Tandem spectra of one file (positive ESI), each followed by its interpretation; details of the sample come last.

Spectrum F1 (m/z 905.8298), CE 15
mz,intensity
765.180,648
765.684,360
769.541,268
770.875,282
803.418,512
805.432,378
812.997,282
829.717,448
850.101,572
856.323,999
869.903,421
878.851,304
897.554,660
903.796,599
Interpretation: Formula: undetermined. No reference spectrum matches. The spectrum may be mixed. Eluted at 8.7 min.

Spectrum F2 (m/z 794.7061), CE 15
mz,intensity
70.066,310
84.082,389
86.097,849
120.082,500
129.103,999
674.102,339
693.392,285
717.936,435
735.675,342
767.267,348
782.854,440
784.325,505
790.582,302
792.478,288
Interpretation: Formula: undetermined. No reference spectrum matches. The spectrum may be mixed. Eluted at 7.7 min.

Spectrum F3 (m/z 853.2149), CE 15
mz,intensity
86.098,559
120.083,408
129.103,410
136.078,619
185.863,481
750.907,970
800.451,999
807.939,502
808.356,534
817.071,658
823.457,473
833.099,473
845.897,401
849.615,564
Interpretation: Formula: undetermined. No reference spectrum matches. The spectrum may be mixed. Eluted at 8.1 min.

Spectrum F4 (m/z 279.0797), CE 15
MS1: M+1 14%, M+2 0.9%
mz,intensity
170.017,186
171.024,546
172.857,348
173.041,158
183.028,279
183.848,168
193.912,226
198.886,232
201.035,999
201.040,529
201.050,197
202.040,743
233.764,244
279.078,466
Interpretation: Mass differences fit C6H6 to 201.035. Tentative formulas, best first: C13H15N2O3S+, score 0.22. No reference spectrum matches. Eluted at 3.2 min.

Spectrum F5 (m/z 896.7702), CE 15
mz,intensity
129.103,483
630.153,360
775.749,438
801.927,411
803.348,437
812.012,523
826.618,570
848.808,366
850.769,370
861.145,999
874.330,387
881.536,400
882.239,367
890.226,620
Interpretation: Mass differences fit CH2O2 to 850.769. Tentative composition C57H102NO6+. Some main peaks are unassigned, so the spectrum may be mixed. The spectrum may be mixed. Eluted at 8.6 min.

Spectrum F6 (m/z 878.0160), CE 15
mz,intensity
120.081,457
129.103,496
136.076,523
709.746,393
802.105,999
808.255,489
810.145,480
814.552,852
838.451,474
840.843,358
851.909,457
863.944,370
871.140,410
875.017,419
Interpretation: Formula: undetermined. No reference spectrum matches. The spectrum may be mixed. Eluted at 8.6 min.

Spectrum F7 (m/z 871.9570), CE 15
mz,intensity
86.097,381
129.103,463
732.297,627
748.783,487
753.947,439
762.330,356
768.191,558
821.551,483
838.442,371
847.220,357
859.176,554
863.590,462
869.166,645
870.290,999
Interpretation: Formula: undetermined. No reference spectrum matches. The spectrum may be mixed. Eluted at 8.7 min.

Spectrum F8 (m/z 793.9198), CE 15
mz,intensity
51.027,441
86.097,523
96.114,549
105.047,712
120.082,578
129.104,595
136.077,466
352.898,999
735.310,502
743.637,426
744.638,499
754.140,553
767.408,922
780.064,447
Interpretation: Formula: undetermined. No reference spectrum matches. The spectrum may be mixed. Eluted at 8.0 min.

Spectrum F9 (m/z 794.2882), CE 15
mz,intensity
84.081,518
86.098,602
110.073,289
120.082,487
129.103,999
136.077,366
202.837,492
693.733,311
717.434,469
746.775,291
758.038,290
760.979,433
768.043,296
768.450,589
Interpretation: Formula: undetermined. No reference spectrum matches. The spectrum may be mixed. Eluted at 9.0 min.

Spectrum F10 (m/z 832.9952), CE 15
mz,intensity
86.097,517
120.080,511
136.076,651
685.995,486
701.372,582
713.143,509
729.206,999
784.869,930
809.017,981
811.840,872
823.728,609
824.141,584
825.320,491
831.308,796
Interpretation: Formula: undetermined. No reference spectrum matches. The spectrum may be mixed. Eluted at 8.9 min.

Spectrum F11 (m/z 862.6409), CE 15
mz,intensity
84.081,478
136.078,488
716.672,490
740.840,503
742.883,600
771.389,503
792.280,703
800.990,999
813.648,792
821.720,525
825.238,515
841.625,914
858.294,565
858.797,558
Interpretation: Formula: undetermined. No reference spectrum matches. The spectrum may be mixed. Eluted at 8.7 min.

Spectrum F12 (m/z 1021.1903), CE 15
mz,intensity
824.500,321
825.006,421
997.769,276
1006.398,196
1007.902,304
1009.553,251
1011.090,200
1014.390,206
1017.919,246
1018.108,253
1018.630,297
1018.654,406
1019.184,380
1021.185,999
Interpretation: Likely multiply charged ion. Another ion of the same compound would help confirm this. The spectrum may be mixed. Eluted at 7.6 min.

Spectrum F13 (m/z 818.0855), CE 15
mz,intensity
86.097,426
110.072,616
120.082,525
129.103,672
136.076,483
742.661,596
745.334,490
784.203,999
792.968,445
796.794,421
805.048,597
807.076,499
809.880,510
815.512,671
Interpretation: Formula: undetermined. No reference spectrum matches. The spectrum may be mixed. Eluted at 8.0 min.

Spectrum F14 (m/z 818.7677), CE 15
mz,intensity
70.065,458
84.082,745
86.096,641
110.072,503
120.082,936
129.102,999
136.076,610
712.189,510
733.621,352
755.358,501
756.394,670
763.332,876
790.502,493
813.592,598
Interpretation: Formula: undetermined. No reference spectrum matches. The spectrum may be mixed. Eluted at 8.4 min.

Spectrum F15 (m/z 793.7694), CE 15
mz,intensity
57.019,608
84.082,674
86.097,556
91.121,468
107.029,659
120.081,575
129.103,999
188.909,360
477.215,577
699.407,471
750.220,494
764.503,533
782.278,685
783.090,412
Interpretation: Formula: undetermined. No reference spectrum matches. The spectrum may be mixed. Eluted at 8.1 min.

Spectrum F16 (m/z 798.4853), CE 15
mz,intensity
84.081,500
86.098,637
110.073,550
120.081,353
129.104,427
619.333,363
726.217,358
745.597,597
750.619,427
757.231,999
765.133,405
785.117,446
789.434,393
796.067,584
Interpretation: Formula: undetermined. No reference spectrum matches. The spectrum may be mixed. Eluted at 8.8 min.

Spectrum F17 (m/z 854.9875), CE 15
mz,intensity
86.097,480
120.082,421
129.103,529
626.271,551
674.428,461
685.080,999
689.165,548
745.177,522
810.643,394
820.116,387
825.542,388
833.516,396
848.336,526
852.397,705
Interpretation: Formula: undetermined. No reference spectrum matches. The spectrum may be mixed. Eluted at 8.9 min.

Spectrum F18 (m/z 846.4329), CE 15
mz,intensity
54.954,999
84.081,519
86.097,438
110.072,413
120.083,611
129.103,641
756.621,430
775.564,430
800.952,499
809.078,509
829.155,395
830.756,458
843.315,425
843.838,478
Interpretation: Formula: undetermined. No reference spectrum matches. The spectrum may be mixed. Eluted at 8.0 min.

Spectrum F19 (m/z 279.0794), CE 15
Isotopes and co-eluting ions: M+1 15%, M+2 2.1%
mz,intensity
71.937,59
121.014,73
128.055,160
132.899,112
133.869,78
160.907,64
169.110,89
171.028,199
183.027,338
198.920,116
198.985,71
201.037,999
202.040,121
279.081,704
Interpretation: Tentative formulas, best first: C13H15N2O3S+, score 0.26. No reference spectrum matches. Eluted at 6.4 min.

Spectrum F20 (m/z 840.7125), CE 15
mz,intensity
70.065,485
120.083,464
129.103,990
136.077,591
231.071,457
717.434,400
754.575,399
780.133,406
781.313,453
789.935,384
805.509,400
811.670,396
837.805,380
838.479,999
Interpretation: Formula: undetermined. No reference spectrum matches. The spectrum may be mixed. Eluted at 8.6 min.

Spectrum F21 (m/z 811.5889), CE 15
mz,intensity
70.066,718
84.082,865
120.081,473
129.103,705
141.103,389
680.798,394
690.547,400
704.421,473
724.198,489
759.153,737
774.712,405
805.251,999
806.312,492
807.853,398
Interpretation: Formula: undetermined. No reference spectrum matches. The spectrum may be mixed. Eluted at 8.4 min.

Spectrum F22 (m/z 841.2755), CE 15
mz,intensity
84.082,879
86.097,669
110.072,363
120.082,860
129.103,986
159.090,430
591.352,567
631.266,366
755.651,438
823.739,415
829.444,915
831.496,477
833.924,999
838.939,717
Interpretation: Formula: undetermined. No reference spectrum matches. The spectrum may be mixed. Eluted at 8.7 min.

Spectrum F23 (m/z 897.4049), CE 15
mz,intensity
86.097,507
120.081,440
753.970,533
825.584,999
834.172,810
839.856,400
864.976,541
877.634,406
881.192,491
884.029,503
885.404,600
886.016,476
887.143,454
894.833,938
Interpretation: Formula: undetermined. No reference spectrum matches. The spectrum may be mixed. Eluted at 9.1 min.

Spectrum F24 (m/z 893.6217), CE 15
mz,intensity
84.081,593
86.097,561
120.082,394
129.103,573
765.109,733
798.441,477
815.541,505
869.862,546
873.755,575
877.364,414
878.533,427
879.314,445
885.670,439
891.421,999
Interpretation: Formula: undetermined. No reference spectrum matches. The spectrum may be mixed. Eluted at 8.6 min.

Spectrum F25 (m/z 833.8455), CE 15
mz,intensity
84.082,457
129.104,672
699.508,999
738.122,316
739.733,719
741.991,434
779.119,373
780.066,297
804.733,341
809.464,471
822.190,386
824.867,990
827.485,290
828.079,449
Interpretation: Formula: undetermined. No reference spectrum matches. The spectrum may be mixed. Eluted at 7.9 min.

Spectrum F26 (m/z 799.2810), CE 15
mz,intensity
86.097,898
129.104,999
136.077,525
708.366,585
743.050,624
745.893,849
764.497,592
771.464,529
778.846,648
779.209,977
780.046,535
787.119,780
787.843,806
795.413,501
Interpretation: Formula: undetermined. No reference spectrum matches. The spectrum may be mixed. Eluted at 8.7 min.

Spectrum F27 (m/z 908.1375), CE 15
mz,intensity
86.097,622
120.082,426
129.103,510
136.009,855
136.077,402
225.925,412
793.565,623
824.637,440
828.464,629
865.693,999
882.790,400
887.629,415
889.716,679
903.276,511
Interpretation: Formula: undetermined. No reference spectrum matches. The spectrum may be mixed. Eluted at 8.3 min.

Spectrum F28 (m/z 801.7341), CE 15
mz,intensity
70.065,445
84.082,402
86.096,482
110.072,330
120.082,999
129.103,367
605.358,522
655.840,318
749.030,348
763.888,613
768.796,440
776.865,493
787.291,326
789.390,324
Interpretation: Formula: undetermined. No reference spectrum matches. The spectrum may be mixed. Eluted at 8.1 min.

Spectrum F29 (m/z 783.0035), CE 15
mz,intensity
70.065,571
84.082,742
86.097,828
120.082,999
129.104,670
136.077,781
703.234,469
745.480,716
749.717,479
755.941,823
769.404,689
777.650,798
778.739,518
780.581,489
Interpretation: Formula: undetermined. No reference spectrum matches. The spectrum may be mixed. Eluted at 8.2 min.

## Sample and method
MS platform: Waters SYNAPT G2-S
